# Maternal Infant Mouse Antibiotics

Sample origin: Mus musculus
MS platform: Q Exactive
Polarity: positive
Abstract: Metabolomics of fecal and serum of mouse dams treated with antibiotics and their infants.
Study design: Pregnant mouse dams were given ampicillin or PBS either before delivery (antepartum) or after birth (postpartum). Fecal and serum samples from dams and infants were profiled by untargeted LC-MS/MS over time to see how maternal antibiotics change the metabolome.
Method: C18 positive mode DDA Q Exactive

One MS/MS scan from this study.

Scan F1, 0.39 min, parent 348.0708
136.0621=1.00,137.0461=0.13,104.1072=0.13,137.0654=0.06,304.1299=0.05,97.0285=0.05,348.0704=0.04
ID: Tentatively adenosine 5'-monophosphate, Nc1ncnc2c1ncn2C1OC(COP(=O)(O)O)C(O)C1O or a related isomer (C10H14N5O7P, [M+H]+). (p = 0.57).
Annotated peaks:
- 348.0704 = C10H15N5O7P+ (precursor)
- 137.0461 = C5H5N4O+
- 136.0621 = C5H6N5+
- 97.0285 = C5H5O2+
Candidates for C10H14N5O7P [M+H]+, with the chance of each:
- adenosine 5'-monophosphate, Nc1ncnc2c1ncn2C1OC(COP(=O)(O)O)C(O)C1O (0.33)
- 2'-Adenylic acid, Nc1ncnc2c1ncn2C1OC(CO)C(O)C1OP(=O)(O)O (0.11)
- 3'-AMP, Nc1ncnc2c1ncn2C1OC(CO)C(OP(=O)(O)O)C1O (0.08)
- N=c1ncn(C2OC(COP(=O)(O)O)C(O)C2O)c2nc[nH]c12 (0.04)
- something else (0.44)
